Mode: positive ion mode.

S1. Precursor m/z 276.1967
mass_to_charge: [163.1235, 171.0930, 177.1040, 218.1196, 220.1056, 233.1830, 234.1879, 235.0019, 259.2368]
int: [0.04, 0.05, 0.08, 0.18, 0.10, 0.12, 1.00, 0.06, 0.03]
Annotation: Ion formula probably C17H26NO2+. This scan alone may not settle the call. Some main peaks are unassigned, so the spectrum may be mixed. Retention time: 0.5 min.

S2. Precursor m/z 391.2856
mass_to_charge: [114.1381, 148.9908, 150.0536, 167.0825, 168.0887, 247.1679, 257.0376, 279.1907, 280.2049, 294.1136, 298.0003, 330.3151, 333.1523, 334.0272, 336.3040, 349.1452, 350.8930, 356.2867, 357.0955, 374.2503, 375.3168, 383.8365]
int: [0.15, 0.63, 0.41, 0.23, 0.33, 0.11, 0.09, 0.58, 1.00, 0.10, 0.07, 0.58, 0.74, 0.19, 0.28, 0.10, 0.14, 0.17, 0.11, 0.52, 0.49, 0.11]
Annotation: Ion formula probably C24H39O4+. Some main peaks are unassigned, so the spectrum may be mixed. Retention time: 0.5 min.

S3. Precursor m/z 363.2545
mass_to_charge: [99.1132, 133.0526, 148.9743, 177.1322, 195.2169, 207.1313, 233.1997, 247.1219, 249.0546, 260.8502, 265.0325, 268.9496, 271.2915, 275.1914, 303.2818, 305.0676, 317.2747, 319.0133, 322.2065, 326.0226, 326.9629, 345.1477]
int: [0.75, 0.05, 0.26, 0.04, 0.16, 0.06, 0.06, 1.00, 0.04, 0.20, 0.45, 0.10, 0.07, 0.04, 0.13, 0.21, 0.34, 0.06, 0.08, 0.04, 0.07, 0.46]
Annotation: Ion formula probably C22H35O4+. This scan alone may not settle the call. Some main peaks are unassigned, so the spectrum may be mixed. Retention time: 0.5 min.

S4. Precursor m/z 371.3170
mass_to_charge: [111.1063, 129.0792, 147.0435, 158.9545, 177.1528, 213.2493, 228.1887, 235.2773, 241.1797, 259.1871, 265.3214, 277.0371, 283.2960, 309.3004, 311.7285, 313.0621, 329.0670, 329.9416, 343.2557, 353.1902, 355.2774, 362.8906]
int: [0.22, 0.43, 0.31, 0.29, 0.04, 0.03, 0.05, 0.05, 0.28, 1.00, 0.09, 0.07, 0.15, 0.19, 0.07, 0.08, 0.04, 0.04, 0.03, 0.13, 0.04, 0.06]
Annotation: Ion formula probably C22H43O4+. This scan alone may not settle the call. Some main peaks are unassigned, so the spectrum may be mixed. Retention time: 0.5 min.

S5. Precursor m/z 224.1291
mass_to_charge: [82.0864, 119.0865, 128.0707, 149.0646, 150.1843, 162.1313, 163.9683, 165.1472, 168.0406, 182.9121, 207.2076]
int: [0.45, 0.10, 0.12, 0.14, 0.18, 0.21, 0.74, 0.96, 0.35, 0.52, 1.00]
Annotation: Ion formula probably C12H18NO3+. This scan alone may not settle the call. Some main peaks are unassigned, so the spectrum may be mixed. Retention time: 0.6 min.

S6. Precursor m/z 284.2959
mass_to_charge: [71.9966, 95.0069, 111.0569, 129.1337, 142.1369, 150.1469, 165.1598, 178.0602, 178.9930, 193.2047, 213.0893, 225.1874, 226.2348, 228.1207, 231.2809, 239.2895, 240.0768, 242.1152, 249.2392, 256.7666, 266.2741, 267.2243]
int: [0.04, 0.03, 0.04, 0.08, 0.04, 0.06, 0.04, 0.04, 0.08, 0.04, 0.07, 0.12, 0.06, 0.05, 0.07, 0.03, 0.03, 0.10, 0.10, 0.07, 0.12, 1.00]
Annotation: Ion formula probably C18H38NO+. Some main peaks are unassigned, so the spectrum may be mixed. Retention time: 0.8 min.

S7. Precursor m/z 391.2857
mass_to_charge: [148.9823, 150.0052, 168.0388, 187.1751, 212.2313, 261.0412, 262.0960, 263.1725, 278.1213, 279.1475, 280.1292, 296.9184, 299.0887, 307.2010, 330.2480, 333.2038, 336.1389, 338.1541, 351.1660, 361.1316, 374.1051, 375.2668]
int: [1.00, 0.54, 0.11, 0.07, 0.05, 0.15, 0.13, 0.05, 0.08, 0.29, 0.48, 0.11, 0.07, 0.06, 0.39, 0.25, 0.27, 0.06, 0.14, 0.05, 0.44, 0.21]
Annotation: Ion formula probably C24H39O4+. This scan alone may not settle the call. Some main peaks are unassigned, so the spectrum may be mixed. Retention time: 0.8 min.

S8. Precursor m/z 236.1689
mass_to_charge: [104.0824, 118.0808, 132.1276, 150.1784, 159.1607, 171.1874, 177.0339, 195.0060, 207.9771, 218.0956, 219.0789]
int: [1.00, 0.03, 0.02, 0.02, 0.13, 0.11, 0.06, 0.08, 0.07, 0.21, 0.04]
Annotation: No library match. No formula scored well. Retention time: 0.9 min.

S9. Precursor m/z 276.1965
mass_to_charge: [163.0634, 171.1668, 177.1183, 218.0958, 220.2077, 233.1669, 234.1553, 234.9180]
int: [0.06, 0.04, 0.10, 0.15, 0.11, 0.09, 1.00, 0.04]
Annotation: The ion is C17H26NO2+. This scan alone may not settle the call. Some main peaks are unassigned, so the spectrum may be mixed. Retention time: 1.0 min.

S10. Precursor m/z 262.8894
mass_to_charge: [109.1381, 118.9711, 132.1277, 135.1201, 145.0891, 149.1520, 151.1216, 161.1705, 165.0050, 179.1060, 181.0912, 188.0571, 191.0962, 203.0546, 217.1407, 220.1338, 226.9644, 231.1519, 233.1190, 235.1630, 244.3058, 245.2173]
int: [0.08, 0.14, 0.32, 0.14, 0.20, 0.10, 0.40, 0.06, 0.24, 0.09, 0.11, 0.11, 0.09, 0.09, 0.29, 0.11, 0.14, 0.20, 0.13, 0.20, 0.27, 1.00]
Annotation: Likely inorganic or metal-containing ion. This scan alone may not settle the call. Retention time: 1.0 min.

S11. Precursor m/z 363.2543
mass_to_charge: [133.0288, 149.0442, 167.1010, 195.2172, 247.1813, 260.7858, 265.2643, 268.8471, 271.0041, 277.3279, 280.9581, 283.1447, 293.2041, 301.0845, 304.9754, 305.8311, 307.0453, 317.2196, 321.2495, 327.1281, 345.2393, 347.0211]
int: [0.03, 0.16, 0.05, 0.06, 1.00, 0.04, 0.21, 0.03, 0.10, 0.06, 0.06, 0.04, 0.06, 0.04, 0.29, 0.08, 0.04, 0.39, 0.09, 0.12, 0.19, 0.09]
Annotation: Ion formula probably C22H35O4+. This scan alone may not settle the call. Some main peaks are unassigned, so the spectrum may be mixed. Retention time: 1.1 min.

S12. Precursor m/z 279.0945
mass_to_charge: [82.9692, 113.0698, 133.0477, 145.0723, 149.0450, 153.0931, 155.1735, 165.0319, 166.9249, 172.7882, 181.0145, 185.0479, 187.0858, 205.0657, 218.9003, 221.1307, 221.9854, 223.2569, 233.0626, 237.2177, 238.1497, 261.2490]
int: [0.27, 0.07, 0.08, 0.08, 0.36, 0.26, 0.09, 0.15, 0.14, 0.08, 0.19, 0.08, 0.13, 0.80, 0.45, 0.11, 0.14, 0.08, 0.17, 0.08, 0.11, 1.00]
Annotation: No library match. No formula scored well. By mass alone: 149.0450 C5H9O5+. Retention time: 1.1 min.

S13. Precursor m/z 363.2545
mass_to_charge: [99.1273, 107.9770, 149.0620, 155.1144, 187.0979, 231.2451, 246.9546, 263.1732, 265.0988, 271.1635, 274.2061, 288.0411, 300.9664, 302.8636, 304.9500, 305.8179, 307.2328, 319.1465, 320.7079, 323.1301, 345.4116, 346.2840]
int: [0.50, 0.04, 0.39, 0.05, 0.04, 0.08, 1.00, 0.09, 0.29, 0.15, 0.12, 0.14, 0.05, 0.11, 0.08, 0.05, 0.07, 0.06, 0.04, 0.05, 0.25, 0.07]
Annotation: Ion formula probably C22H35O4+. This scan alone may not settle the call. Some main peaks are unassigned, so the spectrum may be mixed. Retention time: 1.4 min.

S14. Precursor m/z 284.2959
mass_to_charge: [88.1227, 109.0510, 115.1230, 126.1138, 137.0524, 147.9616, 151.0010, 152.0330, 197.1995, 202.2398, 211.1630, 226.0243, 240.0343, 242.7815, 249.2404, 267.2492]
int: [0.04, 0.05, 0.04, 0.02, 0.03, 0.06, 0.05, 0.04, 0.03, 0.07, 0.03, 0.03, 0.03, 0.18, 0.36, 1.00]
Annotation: Ion formula probably C18H38NO+. Some main peaks are unassigned, so the spectrum may be mixed. Retention time: 1.5 min.

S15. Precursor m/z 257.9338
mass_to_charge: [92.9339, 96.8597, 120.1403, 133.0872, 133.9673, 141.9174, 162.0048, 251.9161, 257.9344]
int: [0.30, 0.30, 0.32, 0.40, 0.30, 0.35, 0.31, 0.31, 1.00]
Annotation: Likely inorganic or metal-containing ion. Retention time: 1.5 min.

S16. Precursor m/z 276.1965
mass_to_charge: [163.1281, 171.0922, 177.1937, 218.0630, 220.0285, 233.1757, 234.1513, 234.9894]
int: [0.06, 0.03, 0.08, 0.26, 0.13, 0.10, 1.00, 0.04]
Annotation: The ion is C17H26NO2+. This scan alone may not settle the call. Some main peaks are unassigned, so the spectrum may be mixed. Retention time: 1.5 min.

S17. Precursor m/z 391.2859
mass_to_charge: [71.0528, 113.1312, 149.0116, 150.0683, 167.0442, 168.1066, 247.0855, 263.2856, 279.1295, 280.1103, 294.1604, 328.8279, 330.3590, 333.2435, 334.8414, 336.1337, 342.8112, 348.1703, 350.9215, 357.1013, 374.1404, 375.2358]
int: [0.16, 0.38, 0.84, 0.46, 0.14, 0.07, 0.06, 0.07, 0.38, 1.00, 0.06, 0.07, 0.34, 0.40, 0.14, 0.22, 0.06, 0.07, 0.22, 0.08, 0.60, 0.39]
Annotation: Ion formula probably C24H39O4+. This scan alone may not settle the call. Some main peaks are unassigned, so the spectrum may be mixed. Retention time: 1.6 min.

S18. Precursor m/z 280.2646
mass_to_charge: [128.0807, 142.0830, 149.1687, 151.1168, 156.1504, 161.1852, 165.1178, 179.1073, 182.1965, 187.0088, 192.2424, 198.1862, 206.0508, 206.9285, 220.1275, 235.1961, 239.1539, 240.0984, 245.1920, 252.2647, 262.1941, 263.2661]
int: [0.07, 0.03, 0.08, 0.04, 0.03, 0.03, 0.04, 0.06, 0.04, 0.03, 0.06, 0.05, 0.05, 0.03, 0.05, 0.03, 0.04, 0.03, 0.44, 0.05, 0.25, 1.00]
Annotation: The ion is C18H34NO+. This scan alone may not settle the call. Some main peaks are unassigned, so the spectrum may be mixed. Retention time: 1.6 min.

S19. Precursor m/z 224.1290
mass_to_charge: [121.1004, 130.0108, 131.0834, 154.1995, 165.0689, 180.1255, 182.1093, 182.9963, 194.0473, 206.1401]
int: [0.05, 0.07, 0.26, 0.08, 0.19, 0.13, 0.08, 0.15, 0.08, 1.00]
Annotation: Ion formula probably C12H18NO3+. This scan alone may not settle the call. Some main peaks are unassigned, so the spectrum may be mixed. Retention time: 1.7 min.

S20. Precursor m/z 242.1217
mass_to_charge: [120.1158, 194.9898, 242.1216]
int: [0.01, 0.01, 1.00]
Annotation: Ion formula probably C12H20NO2S+. This scan alone may not settle the call. Retention time: 1.7 min.

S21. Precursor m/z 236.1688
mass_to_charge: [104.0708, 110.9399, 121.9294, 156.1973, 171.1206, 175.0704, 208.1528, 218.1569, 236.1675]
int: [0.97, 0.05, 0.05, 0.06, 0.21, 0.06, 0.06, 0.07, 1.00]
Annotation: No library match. Ranked ion formulas (unconfirmed): C11H26NO2S+ (score 0.56, explains 50%). The first would be C11H25NO2S as [M+H]+. Under C11H26NO2S+: assigned ions: 171.1206 C10H19S+, 104.0708 C4H10NO2+. Retention time: 1.8 min.

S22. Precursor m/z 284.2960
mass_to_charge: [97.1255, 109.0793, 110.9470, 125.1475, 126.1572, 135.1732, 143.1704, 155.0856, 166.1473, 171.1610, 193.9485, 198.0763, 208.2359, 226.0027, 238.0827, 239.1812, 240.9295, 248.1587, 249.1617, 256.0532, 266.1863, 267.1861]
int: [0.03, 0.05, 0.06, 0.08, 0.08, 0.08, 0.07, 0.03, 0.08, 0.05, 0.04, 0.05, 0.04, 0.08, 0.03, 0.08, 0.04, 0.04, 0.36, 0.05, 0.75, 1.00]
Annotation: Ion formula probably C18H38NO+. Some main peaks are unassigned, so the spectrum may be mixed. Retention time: 1.8 min.

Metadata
Sample origin: Homo sapiens
MS platform: LTQ Orbitrap Velos
Treatment: SARS-CoV-2 infection (USA-WA1/2020)
Material: cells
Strain: HEK293T-ACE2
Data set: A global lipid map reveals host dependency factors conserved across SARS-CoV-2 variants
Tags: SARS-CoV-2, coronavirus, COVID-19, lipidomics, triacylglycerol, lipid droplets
